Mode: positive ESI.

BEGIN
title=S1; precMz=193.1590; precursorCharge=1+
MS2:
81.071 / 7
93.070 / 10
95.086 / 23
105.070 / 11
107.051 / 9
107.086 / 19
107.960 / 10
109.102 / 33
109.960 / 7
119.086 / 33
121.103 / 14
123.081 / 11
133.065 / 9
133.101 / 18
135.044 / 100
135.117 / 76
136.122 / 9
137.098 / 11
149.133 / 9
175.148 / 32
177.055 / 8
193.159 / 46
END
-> Composition C13H21O+; not identified further. Likely class: Prenol lipids. Elutes at 3.2 min.
Possible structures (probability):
- Ionone, CC(=O)C=CC1C(C)=CCCC1(C)C as [M+H]+ 0.15
- 4-(6,6-dimethyl-2-bicyclo[3.1.1]hept-2-enyl)butan-2-one, CC(=O)CCC1=CCC2CC1C2(C)C as [M+H]+ 0.03
- C=C1CCC(O)C(C)(C)C1CCC(C)=O as [M+H-H2O]+ 0.03
- something else 0.79
Peak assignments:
- 193.159 C13H21O+ (precursor)
- 175.148 C13H19+
- 149.133 C11H17+
- 135.117 C10H15+
- 133.101 C10H13+
- 123.081 C8H11O+
- 119.086 C9H11+
- 109.102 C8H13+
- 107.086 C8H11+
- 105.070 C8H9+
- 95.086 C7H11+
- 93.070 C7H9+
- 81.071 C6H9+

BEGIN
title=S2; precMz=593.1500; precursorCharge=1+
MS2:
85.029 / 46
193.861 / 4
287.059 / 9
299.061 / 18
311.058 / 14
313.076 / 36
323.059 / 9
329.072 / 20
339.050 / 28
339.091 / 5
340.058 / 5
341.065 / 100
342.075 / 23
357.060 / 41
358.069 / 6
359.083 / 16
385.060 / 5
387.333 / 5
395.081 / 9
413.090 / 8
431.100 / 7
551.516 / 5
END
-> Likely formula C27H28O15 ([M+H]+, ion C27H29O15+). Elutes at 3.0 min.

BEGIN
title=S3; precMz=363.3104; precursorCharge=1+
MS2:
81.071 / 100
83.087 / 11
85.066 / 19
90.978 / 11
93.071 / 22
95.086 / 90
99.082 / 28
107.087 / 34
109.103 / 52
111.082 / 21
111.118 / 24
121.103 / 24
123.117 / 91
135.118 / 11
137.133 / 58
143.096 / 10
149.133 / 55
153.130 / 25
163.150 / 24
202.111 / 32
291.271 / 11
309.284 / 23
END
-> Ion formula probably C20H43O5+. Another ion of the same compound would help confirm this. Elutes at 3.5 min.

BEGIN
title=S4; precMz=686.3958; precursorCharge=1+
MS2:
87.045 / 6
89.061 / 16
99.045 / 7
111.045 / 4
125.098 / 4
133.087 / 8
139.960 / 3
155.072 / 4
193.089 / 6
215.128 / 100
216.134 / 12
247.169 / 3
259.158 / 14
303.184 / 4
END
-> Likely formula C31H56O15 ([M+NH4]+, ion C31H60NO15+). Elutes at 3.5 min.
Peak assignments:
- 259.158 C16H21NO2+•
- 215.128 C11H19O4+
- 133.087 C6H13O3+
- 99.045 C5H7O2+
- 87.045 C4H7O2+

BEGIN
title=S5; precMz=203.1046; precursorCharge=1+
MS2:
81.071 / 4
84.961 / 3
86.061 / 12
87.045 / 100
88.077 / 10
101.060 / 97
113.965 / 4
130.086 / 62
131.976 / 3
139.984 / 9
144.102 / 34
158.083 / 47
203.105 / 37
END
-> Likely formula C11H16O2 ([M+Na]+, ion C11H16NaO2+). Another ion of the same compound would help confirm this. Elutes at 3.9 min.
Peak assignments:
- 203.105 C11H16NaO2+ (precursor)
- 101.060 C5H9O2+
- 87.045 C4H7O2+

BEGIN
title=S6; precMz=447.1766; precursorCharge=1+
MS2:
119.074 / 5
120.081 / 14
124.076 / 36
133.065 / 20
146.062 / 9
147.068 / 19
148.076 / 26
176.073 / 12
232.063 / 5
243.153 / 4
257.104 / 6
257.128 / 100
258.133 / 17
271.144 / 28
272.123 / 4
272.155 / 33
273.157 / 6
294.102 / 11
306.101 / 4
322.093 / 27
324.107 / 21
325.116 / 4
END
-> Likely metal adduct ion. Elutes at 3.5 min.

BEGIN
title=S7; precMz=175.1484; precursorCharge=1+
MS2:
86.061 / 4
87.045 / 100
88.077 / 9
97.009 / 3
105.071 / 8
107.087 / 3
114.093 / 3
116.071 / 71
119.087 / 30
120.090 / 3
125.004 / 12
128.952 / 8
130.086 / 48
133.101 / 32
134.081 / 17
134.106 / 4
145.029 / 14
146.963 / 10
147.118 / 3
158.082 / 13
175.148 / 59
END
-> Composition C13H19+; not identified further. Another ion of the same compound would help confirm this. Some main peaks are unassigned, so the spectrum may be mixed. Elutes at 3.2 min.

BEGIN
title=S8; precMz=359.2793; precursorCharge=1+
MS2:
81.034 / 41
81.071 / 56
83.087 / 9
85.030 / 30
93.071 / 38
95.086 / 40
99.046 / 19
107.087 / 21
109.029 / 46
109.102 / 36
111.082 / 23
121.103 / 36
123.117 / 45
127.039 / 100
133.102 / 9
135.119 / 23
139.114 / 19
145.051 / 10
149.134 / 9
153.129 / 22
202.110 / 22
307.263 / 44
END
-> Likely formula C20H38O5 ([M+H]+, ion C20H39O5+). Elutes at 3.7 min.
Peak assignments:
- 149.134 C11H17+
- 145.051 C6H9O4+
- 133.102 C10H13+
- 127.039 C6H7O3+
- 123.117 C9H15+
- 109.102 C8H13+
- 109.029 C6H5O2+
- 95.086 C7H11+
- 83.087 C6H11+
- 81.071 C6H9+
- 81.034 C5H5O+

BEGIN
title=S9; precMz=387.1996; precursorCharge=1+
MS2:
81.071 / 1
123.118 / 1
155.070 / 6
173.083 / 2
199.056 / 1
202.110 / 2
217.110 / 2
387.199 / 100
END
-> Likely formula C17H32O8 ([M+Na]+, ion C17H32NaO8+). Another ion of the same compound would help confirm this. Elutes at 3.2 min.
Peak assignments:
- 387.199 C17H32NaO8+ (precursor)
- 155.070 C8H11O3+
- 123.118 C9H15+
- 81.071 C6H9+

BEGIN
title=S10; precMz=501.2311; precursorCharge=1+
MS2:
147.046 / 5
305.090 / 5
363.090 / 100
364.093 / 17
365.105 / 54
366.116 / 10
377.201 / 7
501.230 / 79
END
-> Likely formula C22H38O11 ([M+Na]+, ion C22H38NaO11+). Elutes at 3.0 min.

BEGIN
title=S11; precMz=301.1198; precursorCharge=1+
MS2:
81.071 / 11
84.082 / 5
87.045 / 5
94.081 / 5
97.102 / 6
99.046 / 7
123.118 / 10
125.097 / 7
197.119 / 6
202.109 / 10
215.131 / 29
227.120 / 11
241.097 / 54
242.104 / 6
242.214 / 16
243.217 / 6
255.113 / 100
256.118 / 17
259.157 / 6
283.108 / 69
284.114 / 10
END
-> Losses from the precursor: C2H2O3 to 227.120. Low-mass fragments fit 123.118 C9H15+. No formula scored well. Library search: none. Elutes at 3.1 min.

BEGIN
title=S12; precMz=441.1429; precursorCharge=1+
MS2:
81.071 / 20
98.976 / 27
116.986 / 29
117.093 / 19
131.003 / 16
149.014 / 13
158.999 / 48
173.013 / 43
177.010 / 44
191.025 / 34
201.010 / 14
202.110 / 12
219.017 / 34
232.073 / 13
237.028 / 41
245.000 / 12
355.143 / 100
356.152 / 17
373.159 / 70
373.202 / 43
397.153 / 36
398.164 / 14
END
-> Losses from the precursor: CO2 to 397.153, C3H2O3 to 355.143. No formula scored well. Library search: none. Elutes at 3.6 min.

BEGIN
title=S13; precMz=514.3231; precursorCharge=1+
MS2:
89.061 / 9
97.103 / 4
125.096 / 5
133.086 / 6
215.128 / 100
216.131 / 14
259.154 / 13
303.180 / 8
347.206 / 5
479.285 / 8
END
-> Likely formula C23H44O11 ([M+NH4]+, ion C23H48NO11+). Elutes at 3.4 min.
Possible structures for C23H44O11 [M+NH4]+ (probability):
- O=C(O)CCCCCCCC(=O)OCCOCCOCCOCCOCCOCCOCCO (in silico) 0.15
- O=C(CCCCCCCC(=O)OCCOCCOCCOCCO)OCCOCCOCCO (in silico) 0.07
- something else 0.78
Peak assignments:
- 479.285 C23H43O10+
- 259.154 C13H23O5+
- 215.128 C11H19O4+
- 133.086 C6H13O3+
- 125.096 C8H13O+

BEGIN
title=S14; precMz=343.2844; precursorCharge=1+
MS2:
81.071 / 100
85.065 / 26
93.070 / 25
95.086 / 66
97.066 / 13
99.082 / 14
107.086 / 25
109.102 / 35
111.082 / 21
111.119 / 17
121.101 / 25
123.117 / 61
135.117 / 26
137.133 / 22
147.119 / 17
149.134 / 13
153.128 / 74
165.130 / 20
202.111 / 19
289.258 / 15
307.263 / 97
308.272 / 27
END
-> Likely formula C20H38O4 ([M+H]+, ion C20H39O4+). Elutes at 3.6 min.
Peak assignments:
- 153.128 C10H17O+
- 137.133 C10H17+
- 135.117 C10H15+
- 123.117 C9H15+
- 121.101 C9H13+
- 109.102 C8H13+
- 107.086 C8H11+
- 95.086 C7H11+
- 93.070 C7H9+
- 85.065 C5H9O+
- 81.071 C6H9+

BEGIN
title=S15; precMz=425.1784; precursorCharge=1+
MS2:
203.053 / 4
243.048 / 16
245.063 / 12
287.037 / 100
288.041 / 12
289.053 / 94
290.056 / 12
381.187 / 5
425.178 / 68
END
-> Likely formula C19H30O9 ([M+Na]+, ion C19H30NaO9+). Elutes at 3.6 min.

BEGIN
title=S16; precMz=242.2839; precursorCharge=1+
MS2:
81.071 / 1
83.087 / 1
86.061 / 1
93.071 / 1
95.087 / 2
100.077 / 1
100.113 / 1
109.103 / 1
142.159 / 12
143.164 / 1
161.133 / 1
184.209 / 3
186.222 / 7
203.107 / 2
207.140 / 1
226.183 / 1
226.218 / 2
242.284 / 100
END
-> Composition C16H36N+; not identified further. This scan alone may not settle the call. Elutes at 3.8 min.
Peak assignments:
- 242.284 C16H36N+ (precursor)
- 186.222 C12H28N+
- 142.159 C9H20N+
- 100.113 C6H14N+

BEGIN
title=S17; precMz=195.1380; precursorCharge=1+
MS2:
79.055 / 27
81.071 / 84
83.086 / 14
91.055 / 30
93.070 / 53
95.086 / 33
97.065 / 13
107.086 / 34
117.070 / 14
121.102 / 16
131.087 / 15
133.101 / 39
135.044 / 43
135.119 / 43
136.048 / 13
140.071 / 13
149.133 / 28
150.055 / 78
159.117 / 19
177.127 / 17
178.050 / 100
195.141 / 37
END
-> Composition C12H19O2+; not identified further. Elutes at 3.6 min.
Peak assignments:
- 195.141 C12H19O2+ (precursor)
- 177.127 C12H17O+
- 159.117 C12H15+
- 149.133 C11H17+
- 133.101 C10H13+
- 121.102 C9H13+
- 117.070 C9H9+
- 107.086 C8H11+
- 97.065 C6H9O+
- 95.086 C7H11+
- 93.070 C7H9+
- 91.055 C7H7+
- 83.086 C6H11+
- 81.071 C6H9+
- 79.055 C6H7+

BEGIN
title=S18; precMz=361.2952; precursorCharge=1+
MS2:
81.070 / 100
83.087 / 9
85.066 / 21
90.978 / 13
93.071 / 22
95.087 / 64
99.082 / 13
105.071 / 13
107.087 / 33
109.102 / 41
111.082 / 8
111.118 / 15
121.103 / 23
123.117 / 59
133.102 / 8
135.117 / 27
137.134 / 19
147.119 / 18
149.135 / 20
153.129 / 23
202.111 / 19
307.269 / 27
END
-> Composition C20H41O5+; not identified further. Another ion of the same compound would help confirm this. Elutes at 3.6 min.

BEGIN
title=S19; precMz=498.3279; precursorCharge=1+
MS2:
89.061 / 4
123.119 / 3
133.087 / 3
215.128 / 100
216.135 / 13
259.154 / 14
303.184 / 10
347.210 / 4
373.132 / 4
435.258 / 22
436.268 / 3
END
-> Ion formula probably C23H48NO10+. The call may need more than this one scan. Elutes at 3.3 min.
Peak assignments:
- 259.154 C13H23O5+
- 215.128 C11H19O4+
- 89.061 C4H9O2+

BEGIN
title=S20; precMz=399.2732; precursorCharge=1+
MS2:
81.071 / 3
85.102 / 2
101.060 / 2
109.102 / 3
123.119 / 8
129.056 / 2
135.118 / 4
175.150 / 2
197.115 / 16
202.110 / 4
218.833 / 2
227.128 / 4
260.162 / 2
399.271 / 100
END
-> Low-mass fragments fit 135.118 C10H15+, 109.102 C8H13+, 101.060 C5H9O2+. No formula scored well. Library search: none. Elutes at 3.1 min.

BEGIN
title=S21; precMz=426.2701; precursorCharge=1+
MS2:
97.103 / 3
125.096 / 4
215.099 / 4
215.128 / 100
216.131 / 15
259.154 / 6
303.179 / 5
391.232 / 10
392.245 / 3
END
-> Likely formula C19H36O9 ([M+NH4]+, ion C19H40NO9+). Elutes at 3.3 min.
Possible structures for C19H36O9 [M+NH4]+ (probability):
- O=C(O)CCCCCCCC(=O)OCCOCCOCCOCCOCCO (in silico) 0.16
- something else 0.84
Peak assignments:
- 215.128 C11H19O4+
- 125.096 C8H13O+

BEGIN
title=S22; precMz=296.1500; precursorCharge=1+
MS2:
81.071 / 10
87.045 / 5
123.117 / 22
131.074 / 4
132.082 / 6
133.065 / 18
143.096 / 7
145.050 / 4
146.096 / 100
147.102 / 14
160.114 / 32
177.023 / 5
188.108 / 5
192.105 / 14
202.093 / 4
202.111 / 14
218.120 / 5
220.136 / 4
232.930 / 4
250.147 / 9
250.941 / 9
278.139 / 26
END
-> Ion formula probably C15H22NO5+. Elutes at 3.1 min.
Possible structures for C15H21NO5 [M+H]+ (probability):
- COCC(=O)N(c1c(C)cccc1CO)C(C)C(=O)OC 0.26
- something else 0.74
Peak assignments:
- 188.108 C12H14NO+
- 146.096 C10H12N+
- 133.065 C9H9O+
- 132.082 C9H10N+
- 123.117 C9H15+
- 87.045 C4H7O2+
- 81.071 C6H9+

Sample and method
Sample origin: Zea mays
Mass spectrometer: Q-Exactive
Method: Q-Exactive LC-MS/MS
Health: healthy
Project: 3D-Maize I
